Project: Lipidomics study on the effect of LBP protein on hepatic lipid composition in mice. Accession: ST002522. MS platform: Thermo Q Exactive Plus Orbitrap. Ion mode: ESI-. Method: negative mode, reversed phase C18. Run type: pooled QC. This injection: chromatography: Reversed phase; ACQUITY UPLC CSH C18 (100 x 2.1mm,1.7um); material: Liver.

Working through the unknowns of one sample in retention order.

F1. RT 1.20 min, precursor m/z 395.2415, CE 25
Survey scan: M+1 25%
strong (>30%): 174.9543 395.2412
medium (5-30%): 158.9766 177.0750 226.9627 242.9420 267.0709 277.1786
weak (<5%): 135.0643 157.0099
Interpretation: Ion formula C22H35O6-; adduct and structure open.

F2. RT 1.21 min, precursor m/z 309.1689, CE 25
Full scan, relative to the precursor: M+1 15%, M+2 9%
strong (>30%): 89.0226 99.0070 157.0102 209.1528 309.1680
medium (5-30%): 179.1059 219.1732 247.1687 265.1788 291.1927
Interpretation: Best ion formula, uncertain: C17H25O5-. This spectrum alone may not be enough to confirm it.

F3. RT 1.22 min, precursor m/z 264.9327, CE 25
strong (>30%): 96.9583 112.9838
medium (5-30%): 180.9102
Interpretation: Probably not a sample metabolite as such: salt cluster ion, C4H4O8Na2K-. A better scan would help confirm this. The spectrum may be mixed.

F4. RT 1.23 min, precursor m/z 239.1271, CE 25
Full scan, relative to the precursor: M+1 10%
strong (>30%): 195.1372 [C12H19O2-]
medium (5-30%): 126.9031 154.0617 [C8H10O3-•] 223.0260 239.1270 [C13H19O4- precursor]
weak (<5%): 101.0592 102.9552 167.1423 [C11H19O-] 182.0557 195.1696
Interpretation: Likely formula C13H20O4 ([M-H]-, ion C13H19O4-). A better scan would help confirm this.
Candidates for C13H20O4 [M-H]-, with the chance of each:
CC(C)CC(=O)C1=C(O)C(CC(C)C)OC1=O, p=6%
CC(C)(C)C(=O)C1(O)OC(=O)C=C1C(C)(C)C (in silico), p=6%
something else, p=88%

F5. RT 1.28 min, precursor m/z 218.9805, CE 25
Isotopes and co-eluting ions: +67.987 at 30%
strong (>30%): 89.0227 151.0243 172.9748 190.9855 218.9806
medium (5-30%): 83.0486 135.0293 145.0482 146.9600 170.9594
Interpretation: Reads as inorganic or metal-containing ion.

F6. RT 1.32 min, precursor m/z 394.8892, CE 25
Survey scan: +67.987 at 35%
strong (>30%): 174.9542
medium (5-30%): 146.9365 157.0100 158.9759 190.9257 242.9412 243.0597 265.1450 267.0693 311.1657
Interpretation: Reads as inorganic or metal-containing ion.

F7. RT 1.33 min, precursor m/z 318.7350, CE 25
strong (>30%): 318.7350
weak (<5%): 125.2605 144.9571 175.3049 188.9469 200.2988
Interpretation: Reads as inorganic or metal-containing ion. A better scan would help confirm this.

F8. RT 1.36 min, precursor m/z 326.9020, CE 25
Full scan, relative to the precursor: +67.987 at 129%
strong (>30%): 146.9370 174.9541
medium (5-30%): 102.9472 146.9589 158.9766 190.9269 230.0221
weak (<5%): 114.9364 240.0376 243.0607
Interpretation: Reads as inorganic or metal-containing ion.
